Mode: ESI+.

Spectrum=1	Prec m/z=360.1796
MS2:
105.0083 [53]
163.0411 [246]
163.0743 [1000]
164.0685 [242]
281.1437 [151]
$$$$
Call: Tentative composition C20H26NO5+. Elutes at 587 s.

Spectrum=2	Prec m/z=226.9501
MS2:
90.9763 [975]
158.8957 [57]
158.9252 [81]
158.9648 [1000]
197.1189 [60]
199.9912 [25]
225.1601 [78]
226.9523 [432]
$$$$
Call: Likely inorganic or metal-containing ion. Elutes at 596 s.

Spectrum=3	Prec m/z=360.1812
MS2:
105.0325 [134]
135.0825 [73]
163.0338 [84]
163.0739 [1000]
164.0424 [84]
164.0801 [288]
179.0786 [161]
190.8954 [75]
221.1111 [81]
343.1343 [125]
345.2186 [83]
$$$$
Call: Ion formula C20H26NO5+; adduct and structure open. A better scan would help confirm this. Elutes at 566 s.
Ranked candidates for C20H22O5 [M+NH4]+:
  0.25 Di(propylene glycol) dibenzoate, CC(COCC(C)OC(=O)c1ccccc1)OC(=O)c1ccccc1
  0.75 none of these

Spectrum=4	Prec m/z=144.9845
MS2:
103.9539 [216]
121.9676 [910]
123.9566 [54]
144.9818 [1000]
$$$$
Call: Likely inorganic or metal-containing ion. A better scan would help confirm this. Elutes at 588 s.

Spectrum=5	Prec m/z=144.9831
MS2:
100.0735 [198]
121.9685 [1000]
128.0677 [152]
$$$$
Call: Tentative composition C5H2N2NaS+. Some main peaks are unassigned, so the spectrum may be mixed. Elutes at 578 s.

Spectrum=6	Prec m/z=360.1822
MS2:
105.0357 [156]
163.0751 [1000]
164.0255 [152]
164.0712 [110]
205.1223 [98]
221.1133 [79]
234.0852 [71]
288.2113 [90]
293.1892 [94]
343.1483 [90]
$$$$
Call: [M+NH4]+ of C20H22O5; best candidate, uncertain: Di(propylene glycol) dibenzoate, CC(COCC(C)OC(=O)c1ccccc1)OC(=O)c1ccccc1. Likely class: Benzene and substituted derivatives. Elutes at 588 s.
Ranked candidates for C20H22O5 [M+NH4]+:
  0.58 Di(propylene glycol) dibenzoate, CC(COCC(C)OC(=O)c1ccccc1)OC(=O)c1ccccc1
  0.12 2-(2-benzoyloxypropoxy)propyl benzoate, CC(COC(=O)c1ccccc1)OCC(C)OC(=O)c1ccccc1
  0.06 2-(1-benzoyloxypropan-2-yloxy)propyl benzoate, CC(COC(=O)c1ccccc1)OC(C)COC(=O)c1ccccc1
  0.04 3-(3-benzoyloxypropoxy)propyl benzoate, O=C(OCCCOCCCOC(=O)c1ccccc1)c1ccccc1
  0.20 none of these

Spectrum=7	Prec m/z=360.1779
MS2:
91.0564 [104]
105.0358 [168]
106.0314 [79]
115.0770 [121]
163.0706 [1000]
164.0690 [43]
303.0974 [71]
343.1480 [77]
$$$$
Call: Ion formula C20H26NO5+; adduct and structure open. A better scan would help confirm this. Some main peaks are unassigned, so the spectrum may be mixed. Elutes at 567 s.

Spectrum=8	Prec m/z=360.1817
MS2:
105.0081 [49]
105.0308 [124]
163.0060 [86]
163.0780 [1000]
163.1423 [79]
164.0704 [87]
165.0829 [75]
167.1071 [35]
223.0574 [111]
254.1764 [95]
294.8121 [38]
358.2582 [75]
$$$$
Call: Ion formula C20H26NO5+; adduct and structure open. A better scan would help confirm this. Some main peaks are unassigned, so the spectrum may be mixed. Elutes at 577 s.

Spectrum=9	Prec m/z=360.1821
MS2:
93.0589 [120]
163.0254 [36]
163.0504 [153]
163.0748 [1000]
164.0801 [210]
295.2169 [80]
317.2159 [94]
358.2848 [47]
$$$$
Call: Tentatively Di(propylene glycol) dibenzoate, CC(COCC(C)OC(=O)c1ccccc1)OC(=O)c1ccccc1 or a related isomer (C20H22O5, [M+NH4]+). A better scan would help confirm this. Elutes at 584 s.
Ranked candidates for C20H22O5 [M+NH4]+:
  0.23 Di(propylene glycol) dibenzoate, CC(COCC(C)OC(=O)c1ccccc1)OC(=O)c1ccccc1
  0.08 2-(2-benzoyloxypropoxy)propyl benzoate, CC(COC(=O)c1ccccc1)OCC(C)OC(=O)c1ccccc1
  0.07 2-(1-benzoyloxypropan-2-yloxy)propyl benzoate, CC(COC(=O)c1ccccc1)OC(C)COC(=O)c1ccccc1
  0.06 3-(3-benzoyloxypropoxy)propyl benzoate, O=C(OCCCOCCCOC(=O)c1ccccc1)c1ccccc1
  0.56 none of these

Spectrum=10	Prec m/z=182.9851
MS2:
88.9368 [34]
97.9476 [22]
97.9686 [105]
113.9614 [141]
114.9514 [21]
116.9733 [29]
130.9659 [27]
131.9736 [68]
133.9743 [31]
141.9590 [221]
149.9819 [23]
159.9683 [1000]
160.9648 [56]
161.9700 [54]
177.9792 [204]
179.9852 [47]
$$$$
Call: Likely inorganic or metal-containing ion. Elutes at 599 s.

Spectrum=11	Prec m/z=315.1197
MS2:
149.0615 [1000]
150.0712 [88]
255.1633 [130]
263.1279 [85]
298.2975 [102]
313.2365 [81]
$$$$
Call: [M+H]+ of C18H18O5; best candidate, uncertain: Diethylene glycol dibenzoate, O=C(OCCOCCOC(=O)c1ccccc1)c1ccccc1. A better scan would help confirm this. Elutes at 558 s.
Ranked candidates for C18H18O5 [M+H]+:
  0.59 Diethylene glycol dibenzoate, O=C(OCCOCCOC(=O)c1ccccc1)c1ccccc1
  0.41 none of these

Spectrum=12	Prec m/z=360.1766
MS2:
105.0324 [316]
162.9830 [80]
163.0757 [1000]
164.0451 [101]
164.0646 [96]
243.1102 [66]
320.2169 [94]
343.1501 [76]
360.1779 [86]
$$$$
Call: Tentatively Di(propylene glycol) dibenzoate, CC(COCC(C)OC(=O)c1ccccc1)OC(=O)c1ccccc1 or a related isomer (C20H22O5, [M+NH4]+). Elutes at 560 s.
Ranked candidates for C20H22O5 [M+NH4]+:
  0.27 Di(propylene glycol) dibenzoate, CC(COCC(C)OC(=O)c1ccccc1)OC(=O)c1ccccc1
  0.73 none of these

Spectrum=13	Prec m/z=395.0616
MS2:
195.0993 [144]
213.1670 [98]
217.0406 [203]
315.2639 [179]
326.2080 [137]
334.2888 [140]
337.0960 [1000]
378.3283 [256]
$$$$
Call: Ranked ion formulas (unconfirmed): C18H23BrF2K+, score 0.87. Top candidate: [M+K]+ of C18H23BrF2. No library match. Elutes at 575 s.

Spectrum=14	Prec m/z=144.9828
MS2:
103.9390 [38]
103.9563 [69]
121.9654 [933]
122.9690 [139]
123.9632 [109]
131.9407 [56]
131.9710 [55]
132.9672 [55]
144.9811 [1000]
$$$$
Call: Likely inorganic or metal-containing ion. Elutes at 596 s.

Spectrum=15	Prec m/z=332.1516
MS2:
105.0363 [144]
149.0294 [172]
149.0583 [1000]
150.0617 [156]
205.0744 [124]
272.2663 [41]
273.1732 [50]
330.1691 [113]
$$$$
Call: Ion formula C18H22NO5+; adduct and structure open. A better scan would help confirm this. Elutes at 571 s.
Ranked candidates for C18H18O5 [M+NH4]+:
  0.30 Diethylene glycol dibenzoate, O=C(OCCOCCOC(=O)c1ccccc1)c1ccccc1
  0.70 none of these

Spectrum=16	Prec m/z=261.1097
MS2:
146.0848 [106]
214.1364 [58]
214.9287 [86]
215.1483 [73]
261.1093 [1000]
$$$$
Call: Tentative composition C13H18NaO4+. Another ion of the same compound would help confirm this. Elutes at 558 s.

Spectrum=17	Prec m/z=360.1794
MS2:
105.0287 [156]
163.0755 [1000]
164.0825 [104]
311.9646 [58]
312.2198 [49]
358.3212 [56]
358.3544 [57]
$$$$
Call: Tentatively Di(propylene glycol) dibenzoate, CC(COCC(C)OC(=O)c1ccccc1)OC(=O)c1ccccc1 or a related isomer (C20H22O5, [M+NH4]+). A better scan would help confirm this. Elutes at 571 s.
Ranked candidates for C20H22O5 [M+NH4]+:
  0.42 Di(propylene glycol) dibenzoate, CC(COCC(C)OC(=O)c1ccccc1)OC(=O)c1ccccc1
  0.14 2-(2-benzoyloxypropoxy)propyl benzoate, CC(COC(=O)c1ccccc1)OCC(C)OC(=O)c1ccccc1
  0.09 2-(1-benzoyloxypropan-2-yloxy)propyl benzoate, CC(COC(=O)c1ccccc1)OC(C)COC(=O)c1ccccc1
  0.07 3-(3-benzoyloxypropoxy)propyl benzoate, O=C(OCCCOCCCOC(=O)c1ccccc1)c1ccccc1
  0.28 none of these

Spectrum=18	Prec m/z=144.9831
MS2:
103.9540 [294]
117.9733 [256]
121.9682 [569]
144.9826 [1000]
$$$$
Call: Precursor loses HCN to 117.9733. Tentative composition C5H2N2NaS+. Elutes at 591 s.

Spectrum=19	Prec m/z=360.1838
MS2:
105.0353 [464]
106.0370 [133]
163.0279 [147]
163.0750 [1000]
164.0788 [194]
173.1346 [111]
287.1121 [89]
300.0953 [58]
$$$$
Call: [M+NH4]+ of C20H22O5; best candidate, uncertain: Di(propylene glycol) dibenzoate, CC(COCC(C)OC(=O)c1ccccc1)OC(=O)c1ccccc1. Elutes at 583 s.
Ranked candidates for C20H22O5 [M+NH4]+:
  0.62 Di(propylene glycol) dibenzoate, CC(COCC(C)OC(=O)c1ccccc1)OC(=O)c1ccccc1
  0.14 2-(2-benzoyloxypropoxy)propyl benzoate, CC(COC(=O)c1ccccc1)OCC(C)OC(=O)c1ccccc1
  0.06 2-(1-benzoyloxypropan-2-yloxy)propyl benzoate, CC(COC(=O)c1ccccc1)OC(C)COC(=O)c1ccccc1
  0.04 3-(3-benzoyloxypropoxy)propyl benzoate, O=C(OCCCOCCCOC(=O)c1ccccc1)c1ccccc1
  0.14 none of these

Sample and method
MS platform: maXis
Study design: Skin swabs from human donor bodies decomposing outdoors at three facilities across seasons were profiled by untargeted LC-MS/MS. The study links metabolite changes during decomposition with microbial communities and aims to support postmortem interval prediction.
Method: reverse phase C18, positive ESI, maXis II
Run type: blank
Dataset: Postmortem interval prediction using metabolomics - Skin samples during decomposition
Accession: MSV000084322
